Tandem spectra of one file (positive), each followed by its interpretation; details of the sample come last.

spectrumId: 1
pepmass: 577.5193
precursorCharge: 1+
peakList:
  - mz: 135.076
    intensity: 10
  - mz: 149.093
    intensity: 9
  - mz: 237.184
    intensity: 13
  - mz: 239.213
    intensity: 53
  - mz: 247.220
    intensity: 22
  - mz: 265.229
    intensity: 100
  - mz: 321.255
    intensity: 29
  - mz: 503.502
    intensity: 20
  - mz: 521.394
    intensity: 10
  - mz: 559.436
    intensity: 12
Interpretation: Ion formula C37H69O4+; adduct and structure open. This scan alone may not settle the call. Much of the strong signal is not assigned to this ion. RT = 29.8 min

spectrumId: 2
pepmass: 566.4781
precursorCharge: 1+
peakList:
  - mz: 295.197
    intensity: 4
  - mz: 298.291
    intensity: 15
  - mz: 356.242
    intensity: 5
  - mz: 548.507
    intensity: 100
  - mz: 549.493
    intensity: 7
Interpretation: Best ion formula, uncertain: C34H64NO5+. This scan alone may not settle the call. Much of the strong signal is not assigned to this ion. RT = 29.8 min

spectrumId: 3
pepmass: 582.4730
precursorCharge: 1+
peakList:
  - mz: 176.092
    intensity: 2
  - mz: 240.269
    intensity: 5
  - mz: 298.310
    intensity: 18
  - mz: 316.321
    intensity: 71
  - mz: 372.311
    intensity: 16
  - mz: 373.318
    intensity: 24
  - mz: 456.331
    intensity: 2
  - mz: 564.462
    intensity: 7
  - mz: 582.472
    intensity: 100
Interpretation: Tentative formulas, best first: C34H64NO6+ (100% of fragment height). The first would be C34H63NO6 as [M+H]+. If C34H64NO6+: assigned ions: 564.462 C34H62NO5+, 372.311 C21H42NO4+, 316.321 C19H42NO2+, 298.310 C19H40NO+, 240.269 C16H34N+. RT = 29.8 min

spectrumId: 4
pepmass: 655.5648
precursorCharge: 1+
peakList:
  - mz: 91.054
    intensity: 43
    ion: "C7H7+"
  - mz: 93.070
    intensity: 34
    ion: "C7H9+"
  - mz: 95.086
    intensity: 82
    ion: "C7H11+"
  - mz: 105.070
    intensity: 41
    ion: "C8H9+"
  - mz: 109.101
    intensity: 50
    ion: "C8H13+"
  - mz: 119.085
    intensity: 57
    ion: "C9H11+"
  - mz: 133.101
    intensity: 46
    ion: "C10H13+"
  - mz: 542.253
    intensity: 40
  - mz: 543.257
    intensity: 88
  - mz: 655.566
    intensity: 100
    ion: "C43H75O4+ (precursor)"
Interpretation: Ion formula C43H75O4+; adduct and structure open. RT = 30.0 min

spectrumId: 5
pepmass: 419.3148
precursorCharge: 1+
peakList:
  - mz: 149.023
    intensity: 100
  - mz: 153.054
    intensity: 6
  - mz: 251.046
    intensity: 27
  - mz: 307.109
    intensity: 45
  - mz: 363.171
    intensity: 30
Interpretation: C26H43O4+; most likely C26H42O4 as [M+H]+. No structure assigned. RT = 30.2 min

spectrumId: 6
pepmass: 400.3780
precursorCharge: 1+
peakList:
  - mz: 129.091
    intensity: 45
    ion: "C7H13O2+"
  - mz: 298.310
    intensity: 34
    ion: "C19H40NO+"
  - mz: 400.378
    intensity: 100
    ion: "C24H50NO3+ (precursor)"
Interpretation: Best ion formula, uncertain: C24H50NO3+. RT = 30.2 min

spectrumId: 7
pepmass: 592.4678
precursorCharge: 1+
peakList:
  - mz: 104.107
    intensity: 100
    ion: "C5H14NO+"
  - mz: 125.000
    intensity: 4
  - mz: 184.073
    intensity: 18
    ion: "C5H15NO4P+"
  - mz: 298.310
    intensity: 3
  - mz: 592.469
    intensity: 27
    ion: "C32H67NO6P+ (precursor)"
Interpretation: C32H67NO6P+; most likely C32H66NO6P as [M+H]+. No structure assigned. RT = 30.3 min

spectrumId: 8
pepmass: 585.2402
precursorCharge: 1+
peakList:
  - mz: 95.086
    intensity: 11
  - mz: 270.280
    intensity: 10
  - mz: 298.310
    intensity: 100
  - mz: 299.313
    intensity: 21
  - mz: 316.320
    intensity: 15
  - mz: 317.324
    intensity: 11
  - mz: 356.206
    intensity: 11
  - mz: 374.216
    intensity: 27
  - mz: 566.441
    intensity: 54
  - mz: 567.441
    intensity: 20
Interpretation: Fragments with one fitting formula: 95.086 C7H11+. RT = 30.5 min

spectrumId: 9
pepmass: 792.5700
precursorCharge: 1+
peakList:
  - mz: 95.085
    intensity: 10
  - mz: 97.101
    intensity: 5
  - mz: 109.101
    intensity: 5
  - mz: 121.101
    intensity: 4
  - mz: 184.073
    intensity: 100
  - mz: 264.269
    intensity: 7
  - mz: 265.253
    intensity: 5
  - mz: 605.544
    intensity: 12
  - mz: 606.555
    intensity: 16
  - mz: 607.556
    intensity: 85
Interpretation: Fragments with one fitting formula: 109.101 C8H13+, 95.085 C7H11+. RT = 30.6 min

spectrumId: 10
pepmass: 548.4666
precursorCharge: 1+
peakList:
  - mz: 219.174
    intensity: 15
    ion: "C15H23O+"
  - mz: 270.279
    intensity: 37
    ion: "C17H36NO+"
  - mz: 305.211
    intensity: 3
    ion: "C19H29O3+"
  - mz: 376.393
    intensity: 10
    ion: "C26H50N+"
  - mz: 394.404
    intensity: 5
    ion: "C26H52NO+"
  - mz: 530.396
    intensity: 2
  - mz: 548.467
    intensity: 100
    ion: "C34H62NO4+ (precursor)"
Interpretation: Best ion formula, uncertain: C34H62NO4+. This scan alone may not settle the call. RT = 30.6 min

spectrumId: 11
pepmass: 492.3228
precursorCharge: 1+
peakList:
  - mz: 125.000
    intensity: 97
    ion: "C2H6O4P+"
  - mz: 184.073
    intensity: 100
    ion: "C5H15NO4P+"
  - mz: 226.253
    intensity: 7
    ion: "C15H32N+"
  - mz: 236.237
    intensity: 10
    ion: "C16H30N+"
  - mz: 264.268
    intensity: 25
    ion: "C18H34N+"
  - mz: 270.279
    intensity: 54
    ion: "C17H36NO+"
  - mz: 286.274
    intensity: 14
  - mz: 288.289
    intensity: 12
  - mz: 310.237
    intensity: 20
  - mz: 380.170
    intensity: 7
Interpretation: Best ion formula, uncertain: C28H47NO4P+. Another ion of the same compound would help confirm this. RT = 30.9 min

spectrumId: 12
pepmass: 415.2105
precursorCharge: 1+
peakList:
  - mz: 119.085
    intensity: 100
    ion: "C9H11+"
  - mz: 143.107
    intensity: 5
    ion: "C8H15O2+"
  - mz: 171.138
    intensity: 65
    ion: "C10H19O2+"
  - mz: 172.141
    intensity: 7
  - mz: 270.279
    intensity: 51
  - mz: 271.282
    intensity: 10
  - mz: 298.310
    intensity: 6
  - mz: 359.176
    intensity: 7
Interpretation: Best ion formula, uncertain: C24H31O6+. This scan alone may not settle the call. RT = 31.0 min.
Chance of each structure for C24H30O6 [M+H]+: Dimethyldibenzylidene sorbitol, Cc1ccc(C2OC3COC(c4ccc(C)c(C)c4)OC3C(C(O)CO)O2)cc1C: 0.11; CCc1ccc(C2OC3COC(c4ccc(CC)cc4)OC3C(C(O)CO)O2)cc1: 0.06; something else: 0.83

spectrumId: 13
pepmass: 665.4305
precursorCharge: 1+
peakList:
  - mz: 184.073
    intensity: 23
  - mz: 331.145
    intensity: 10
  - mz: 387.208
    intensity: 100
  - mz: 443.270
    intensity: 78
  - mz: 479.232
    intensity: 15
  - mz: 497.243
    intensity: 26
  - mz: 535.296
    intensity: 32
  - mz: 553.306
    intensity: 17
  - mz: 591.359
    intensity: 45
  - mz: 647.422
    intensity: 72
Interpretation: Losses from the precursor: H2O to 647.422. Tentative formulas, best first: C43H57N2O4+ (91% of fragment height). RT = 31.1 min

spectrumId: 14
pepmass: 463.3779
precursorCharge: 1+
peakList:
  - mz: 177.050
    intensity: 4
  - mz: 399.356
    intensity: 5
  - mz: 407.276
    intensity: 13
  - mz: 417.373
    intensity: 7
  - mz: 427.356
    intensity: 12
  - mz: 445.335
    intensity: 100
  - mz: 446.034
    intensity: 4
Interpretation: Ion formula C29H51O4+; adduct and structure open. This scan alone may not settle the call. Much of the strong signal is not assigned to this ion. RT = 31.1 min

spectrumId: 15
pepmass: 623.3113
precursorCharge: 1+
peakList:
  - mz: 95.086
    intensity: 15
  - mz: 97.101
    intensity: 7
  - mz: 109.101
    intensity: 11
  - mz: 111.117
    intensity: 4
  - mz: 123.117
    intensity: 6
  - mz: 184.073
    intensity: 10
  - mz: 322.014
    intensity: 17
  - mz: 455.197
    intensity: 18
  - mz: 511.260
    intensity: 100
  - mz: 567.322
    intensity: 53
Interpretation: Fragments with one fitting formula: 123.117 C9H15+, 109.101 C8H13+, 97.101 C7H13+, 95.086 C7H11+. RT = 31.3 min

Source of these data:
Sample origin: Homo sapiens
Acquired on: LTQ Orbitrap Velos
Preparation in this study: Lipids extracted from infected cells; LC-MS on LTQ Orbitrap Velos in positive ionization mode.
Sample: time: 72 h post-infection; method: lipidomics, positive ionization, LTQ Orbitrap Velos; strain: 2B4; dose: MOI 5; treatment: mock infection; material: cells
Data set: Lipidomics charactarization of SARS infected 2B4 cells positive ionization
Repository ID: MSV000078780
